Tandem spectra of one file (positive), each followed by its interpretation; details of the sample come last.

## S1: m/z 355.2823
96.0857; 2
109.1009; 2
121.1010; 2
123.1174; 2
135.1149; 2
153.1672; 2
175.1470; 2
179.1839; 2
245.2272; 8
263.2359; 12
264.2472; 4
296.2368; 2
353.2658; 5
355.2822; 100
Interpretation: Tentatively the lipid MG 18:2 (C21H38O4, [M+H]+). Retention 7.1 min.

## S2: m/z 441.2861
89.0586; 6 = C4H9O2+
97.1005; 2
107.0688; 2
113.1317; 3
133.0840; 8
151.0947; 40
152.0981; 2
299.2978; 2
361.3305; 100 = C21H45O4+ (loss of SO3)
362.3344; 29
439.2865; 2
Interpretation: Tentatively 2-[2-(2-pentadecoxyethoxy)ethoxy]ethyl hydrogen sulfate, CCCCCCCCCCCCCCCOCCOCCOCCOS(=O)(=O)O or a related isomer (C21H44O7S, [M+H]+). This scan alone may not settle the call. (p = 0.59). Retention 7.1 min.
Chance of each structure for C21H44O7S [M+H]+: 2-[2-(2-pentadecoxyethoxy)ethoxy]ethyl hydrogen sulfate, CCCCCCCCCCCCCCCOCCOCCOCCOS(=O)(=O)O 0.59; none of these 0.41

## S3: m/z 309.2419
95.0850; 9 = C7H11+
151.1105; 8 = C10H15O+
153.0949; 6
163.1092; 6
179.1402; 9
203.1311; 15
259.2040; 10 = C18H27O+ (loss of CH6O2)
261.2213; 11 = C18H29O+ (loss of CH4O2)
277.2151; 100 = C18H29O2+ (loss of CH4O)
278.2160; 25
279.2292; 6 = C18H31O2+ (loss of CH2O)
307.2231; 8
307.2621; 11
309.2421; 69 = C19H33O3+ precursor
Interpretation: Likely formula C19H32O3 ([M+H]+, ion C19H33O3+). This scan alone may not settle the call. (p = 0.74). Retention 7.0 min.

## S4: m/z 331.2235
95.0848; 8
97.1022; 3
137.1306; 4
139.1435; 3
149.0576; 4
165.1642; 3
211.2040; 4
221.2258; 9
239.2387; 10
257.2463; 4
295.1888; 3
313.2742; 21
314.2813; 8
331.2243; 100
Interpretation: The ion is C19H32NaO3+. This ion alone may not settle the call. Retention 7.1 min.

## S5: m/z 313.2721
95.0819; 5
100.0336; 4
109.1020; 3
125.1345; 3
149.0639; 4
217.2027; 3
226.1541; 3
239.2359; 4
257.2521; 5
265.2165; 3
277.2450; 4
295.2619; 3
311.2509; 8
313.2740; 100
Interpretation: The ion is C19H37O3+. This scan alone may not settle the call. Retention 7.1 min.

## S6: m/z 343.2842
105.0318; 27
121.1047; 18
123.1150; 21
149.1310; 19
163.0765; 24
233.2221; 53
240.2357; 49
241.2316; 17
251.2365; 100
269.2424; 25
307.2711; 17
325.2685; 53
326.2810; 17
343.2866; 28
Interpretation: Tentatively the lipid MG 17:1 (C20H38O4, [M+H]+). Much of the strong signal is not assigned to this ion. Retention 7.1 min.

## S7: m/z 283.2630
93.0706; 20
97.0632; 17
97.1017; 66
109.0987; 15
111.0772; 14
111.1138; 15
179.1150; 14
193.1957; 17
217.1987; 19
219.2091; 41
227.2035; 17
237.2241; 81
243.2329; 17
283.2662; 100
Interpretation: Fragments with one fitting formula: 97.1017 C7H13+. No confident formula. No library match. Retention 7.0 min.

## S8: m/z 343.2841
107.0854; 7 = C8H11+
121.1019; 6 = C9H13+
123.1204; 7
135.1172; 12 = C10H15+
137.1303; 7
163.0774; 12
233.2271; 34 = C17H29+
240.2312; 11
251.2374; 100 = C17H31O+ (loss of C3H8O3)
252.2401; 10
269.2441; 10
325.2732; 30 = C20H37O3+ (loss of H2O)
326.2760; 9
343.2852; 25
Interpretation: Likely formula C20H38O4 ([M+H]+, ion C20H39O4+). Likely class: Glycerolipids. (p = 0.95). Retention 7.0 min.

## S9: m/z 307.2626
81.0698; 4 = C6H9+
95.0853; 9 = C7H11+
109.1018; 18 = C8H13+
123.1167; 6 = C9H15+
137.1319; 13 = C10H17+
161.1306; 4
187.1453; 5
243.2103; 12 = C18H27+ (loss of C2H8O2)
244.2121; 4
251.2014; 4 = C16H27O2+ (loss of C4H8)
261.2213; 19 = C18H29O+ (loss of C2H6O)
262.2253; 4
277.2180; 10 = C18H29O2+ (loss of C2H6)
307.2631; 100 = C20H35O2+ precursor
Interpretation: Tentatively the lipid FA 18:3 ethyl ester (C20H34O2, [M+H]+). (p = 0.59). Retention 7.1 min.

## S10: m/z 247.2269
83.0845; 13 = C6H11+
124.0862; 72
229.2171; 100 = C14H29O2+ (loss of H2O)
247.2240; 12 = C14H31O3+ precursor
Interpretation: Likely formula C14H30O3 ([M+H]+, ion C14H31O3+). (p = 0.72). Retention 7.0 min.
Chance of each structure for C14H30O3 [M+H]+: 3-(1-hydroxyethyl)dodecane-2,6-diol, CCCCCCC(O)CCC(C(C)O)C(C)O 0.08; 1-butoxydecane-2,5-diol, CCCCCC(O)CCC(O)COCCCC 0.04; none of these 0.88

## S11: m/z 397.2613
89.0586; 5 = C4H9O2+
107.0692; 100 = C4H11O3+
108.0728; 4
127.1480; 3
159.1159; 2
187.0273; 19 = C4H11O6S+
201.1624; 2
317.3013; 18
395.3657; 20
Interpretation: Tentatively 2-(2-pentadecoxyethoxy)ethyl hydrogen sulfate, CCCCCCCCCCCCCCCOCCOCCOS(=O)(=O)O or a related isomer (C19H40O6S, [M+H]+). (p = 0.59). Retention 7.0 min.
Chance of each structure for C19H40O6S [M+H]+: 2-(2-pentadecoxyethoxy)ethyl hydrogen sulfate, CCCCCCCCCCCCCCCOCCOCCOS(=O)(=O)O 0.59; none of these 0.41

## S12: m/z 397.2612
89.0571; 5
107.0695; 100 = C4H11O3+
108.0719; 2
187.0265; 24 = C4H11O6S+
317.3056; 18 = C19H41O3+ (loss of SO3)
318.3086; 2
395.3712; 3
397.2567; 3 = C19H41O6S+ precursor
Interpretation: Tentatively 2-(2-pentadecoxyethoxy)ethyl hydrogen sulfate, CCCCCCCCCCCCCCCOCCOCCOS(=O)(=O)O or a related isomer (C19H40O6S, [M+H]+). (p = 0.62). Retention 7.0 min.
Chance of each structure for C19H40O6S [M+H]+: 2-(2-pentadecoxyethoxy)ethyl hydrogen sulfate, CCCCCCCCCCCCCCCOCCOCCOS(=O)(=O)O 0.62; none of these 0.38

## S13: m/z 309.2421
99.0799; 12 = C6H11O+
133.1013; 6 = C10H13+
149.1274; 6
151.1107; 8 = C10H15O+
161.1327; 7 = C12H17+
179.1420; 25 = C12H19O+
180.1462; 6
241.1918; 8
259.2052; 9 = C18H27O+ (loss of CH6O2)
275.2710; 5
277.2153; 100 = C18H29O2+ (loss of CH4O)
278.2160; 13
293.2874; 6
309.2408; 57 = C19H33O3+ precursor
Interpretation: Tentatively the lipid FA 18:3;O methyl ester (C19H32O3, [M+H]+). (p = 0.65). Retention 7.0 min.

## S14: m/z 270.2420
95.0860; 9 = C7H11+
97.0975; 2
103.0753; 3
109.1003; 3
123.1158; 6 = C9H15+
193.1898; 2
211.2052; 48 = C14H27O+ (loss of C2H5NO)
212.2090; 9
229.2149; 100 = C14H29O2+ (loss of C2H3N)
230.2188; 13
247.2261; 17
270.2413; 2 = C16H32NO2+ precursor
Interpretation: Best ion formula, uncertain: C16H32NO2+. (p = 0.84). Retention 7.0 min.

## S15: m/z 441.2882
89.0614; 6
111.0816; 3
113.1349; 6
127.1471; 6 = C9H19+
133.0858; 8 = C6H13O3+
150.8908; 3
151.0966; 60 = C6H15O4+
152.0981; 4
231.0509; 5
233.1878; 3
255.2275; 3
361.3307; 100 = C21H45O4+ (loss of SO3)
362.3322; 22
439.3521; 3
Interpretation: Tentatively 2-[2-(2-pentadecoxyethoxy)ethoxy]ethyl hydrogen sulfate, CCCCCCCCCCCCCCCOCCOCCOCCOS(=O)(=O)O or a related isomer (C21H44O7S, [M+H]+). Likely class: Organic sulfuric acids and derivatives. (p = 0.60). Retention 7.1 min.
Chance of each structure for C21H44O7S [M+H]+: 2-[2-(2-pentadecoxyethoxy)ethoxy]ethyl hydrogen sulfate, CCCCCCCCCCCCCCCOCCOCCOCCOS(=O)(=O)O 0.60; none of these 0.40

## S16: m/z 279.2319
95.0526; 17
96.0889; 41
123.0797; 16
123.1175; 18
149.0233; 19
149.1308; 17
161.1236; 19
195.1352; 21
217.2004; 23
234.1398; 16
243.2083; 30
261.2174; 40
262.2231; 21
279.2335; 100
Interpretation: The ion is C18H31O2+. Much of the strong signal is not assigned to this ion. Retention 7.1 min.

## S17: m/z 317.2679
89.0598; 4
93.0652; 4
95.0853; 13 = C7H11+
109.1012; 9 = C8H13+
117.0740; 6
123.1151; 7
149.0625; 6
207.2113; 6 = C15H27+
225.2208; 76 = C15H29O+ (loss of C3H8O3)
226.2265; 13
240.1849; 4
243.2414; 8
299.2577; 100 = C18H35O3+ (loss of H2O)
300.2518; 11
Interpretation: Tentatively the lipid MG 15:0 (C18H36O4, [M+H]+). (p = 0.55). Retention 6.9 min.

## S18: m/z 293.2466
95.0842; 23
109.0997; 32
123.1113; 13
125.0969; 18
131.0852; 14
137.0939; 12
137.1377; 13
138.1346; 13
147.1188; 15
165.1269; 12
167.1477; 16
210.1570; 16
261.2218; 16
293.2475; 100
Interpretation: The ion is C19H33O2+. Retention 6.9 min.

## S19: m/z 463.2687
83.0832; 5
96.0903; 5
133.0807; 8
177.1090; 8
183.2248; 5
225.0351; 8
255.2383; 5
271.2627; 5 = C17H35O2+
283.1717; 10 = C14H28NaO2S+
383.3117; 100 = C21H44NaO4+ (loss of SO3)
384.3166; 22
461.2734; 9
461.3063; 5
463.2741; 20 = C21H44NaO7S+ precursor
Interpretation: Likely formula C21H44O7S ([M+Na]+, ion C21H44NaO7S+). Likely class: Organic sulfuric acids and derivatives. (p = 0.75). Retention 7.0 min.
Chance of each structure for C21H44O7S [M+Na]+: 2-[2-(2-pentadecoxyethoxy)ethoxy]ethyl hydrogen sulfate, CCCCCCCCCCCCCCCOCCOCCOCCOS(=O)(=O)O 0.38; none of these 0.62

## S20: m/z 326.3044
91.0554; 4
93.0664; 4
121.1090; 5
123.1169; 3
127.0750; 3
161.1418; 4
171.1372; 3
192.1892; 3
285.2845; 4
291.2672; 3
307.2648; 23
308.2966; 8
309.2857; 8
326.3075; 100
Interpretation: Likely formula C20H39NO2 ([M+H]+, ion C20H40NO2+). Retention 7.0 min.

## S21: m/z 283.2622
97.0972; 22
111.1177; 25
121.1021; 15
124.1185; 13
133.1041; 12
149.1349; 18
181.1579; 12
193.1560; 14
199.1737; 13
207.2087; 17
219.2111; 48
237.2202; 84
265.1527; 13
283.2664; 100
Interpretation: Neutral losses: C2H6O to 237.2202. Ranked ion formulas (unconfirmed): C18H35O2+ (score 0.51, explains 44%). Top candidate: [M+H]+ of C18H34O2. If C18H35O2+: assigned ions: 237.2202 C16H29O+, 219.2111 C16H27+, 207.2087 C15H27+, 181.1579 C12H21O+, 121.1021 C9H13+, 111.1177 C8H15+. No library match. Retention 7.1 min.

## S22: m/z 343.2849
93.0701; 18 = C7H9+
109.0993; 12
135.1184; 22
163.0749; 23
163.1553; 12
233.2247; 33 = C17H29+
234.2328; 14
240.2312; 27
251.2380; 100 = C17H31O+ (loss of C3H8O3)
252.2400; 18
269.2482; 14 = C17H33O2+ (loss of C3H6O2)
325.2736; 57 = C20H37O3+ (loss of H2O)
326.2764; 12
343.2841; 24 = C20H39O4+ precursor
Interpretation: Likely formula C20H38O4 ([M+H]+, ion C20H39O4+). Likely class: Glycerolipids. (p = 0.93). Retention 7.0 min.

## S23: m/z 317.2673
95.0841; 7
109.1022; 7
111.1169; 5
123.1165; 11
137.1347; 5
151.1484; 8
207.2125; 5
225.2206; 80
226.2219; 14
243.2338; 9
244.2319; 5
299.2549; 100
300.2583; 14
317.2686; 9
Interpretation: The ion is C18H37O4+. This scan alone may not settle the call. Retention 6.9 min.

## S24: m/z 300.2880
90.0924; 7 = C4H12NO+
95.0855; 5 = C7H11+
167.1506; 5
185.1460; 5
211.2105; 5
226.2242; 4
229.1117; 5
239.2346; 5 = C16H31O+ (loss of C2H7NO)
265.2511; 5 = C18H33O+ (loss of H2O + NH3)
268.2614; 90 = C17H34NO+ (loss of CH4O)
269.2627; 25
283.2561; 10
298.1832; 6
300.2873; 100 = C18H38NO2+ precursor
Interpretation: The ion is C18H38NO2+. This scan alone may not settle the call. (p = 0.95). Retention 6.9 min.

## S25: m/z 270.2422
95.0844; 4 = C7H11+
103.0759; 6 = C5H11O2+
109.1001; 3
211.2040; 45 = C14H27O+ (loss of C2H5NO)
212.2066; 8
229.2145; 100 = C14H29O2+ (loss of C2H3N)
230.2191; 11
247.2258; 22
248.2308; 3
270.2425; 3 = C16H32NO2+ precursor
Interpretation: Best ion formula, uncertain: C16H32NO2+. (p = 0.84). Retention 7.0 min.

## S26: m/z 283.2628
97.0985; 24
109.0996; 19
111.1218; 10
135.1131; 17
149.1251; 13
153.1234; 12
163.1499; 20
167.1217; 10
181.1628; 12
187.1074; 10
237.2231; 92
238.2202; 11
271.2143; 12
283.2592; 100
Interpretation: No confident formula. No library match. Retention 7.1 min.

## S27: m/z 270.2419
89.0594; 2
95.0851; 5 = C7H11+
103.0753; 4
109.1004; 2
123.1161; 2
211.2049; 42 = C14H27O+ (loss of C2H5NO)
212.2088; 8
229.2150; 100 = C14H29O2+ (loss of C2H3N)
230.2181; 12
247.2267; 19
270.2387; 4
Interpretation: Best ion formula, uncertain: C16H32NO2+. (p = 0.84). Retention 7.0 min.

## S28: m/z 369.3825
95.0481; 1
169.1261; 2
324.3264; 66 = C21H42NO+ (loss of C2H7N)
325.3289; 17
326.3284; 2
351.2854; 2
367.2751; 2
369.3834; 100 = C23H49N2O+ precursor
Interpretation: Tentatively Stearamidopropyl dimethylamine, CCCCCCCCCCCCCCCCCC(=O)NCCCN(C)C or a related isomer (C23H48N2O, [M+H]+). This scan alone may not settle the call. (p = 0.63). Retention 6.9 min.
Chance of each structure for C23H48N2O [M+H]+: Stearamidopropyl dimethylamine, CCCCCCCCCCCCCCCCCC(=O)NCCCN(C)C 0.63; N-[3-(dimethylamino)propyl]-16-methylheptadecanamide, CC(C)CCCCCCCCCCCCCCC(=O)NCCCN(C)C 0.05; none of these 0.32

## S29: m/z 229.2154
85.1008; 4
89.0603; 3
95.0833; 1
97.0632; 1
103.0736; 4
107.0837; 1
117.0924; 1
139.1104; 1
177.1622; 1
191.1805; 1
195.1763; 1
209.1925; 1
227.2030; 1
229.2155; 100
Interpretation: The ion is C14H29O2+. This scan alone may not settle the call. Retention 7.0 min.

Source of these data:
Organism: Homo sapiens
Instrument: maXis
Preparation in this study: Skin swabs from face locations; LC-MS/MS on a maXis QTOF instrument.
Material: facial skin swab
Treatment: Colgate facial cleanser
Time: day 1, 24 hours after first use
Data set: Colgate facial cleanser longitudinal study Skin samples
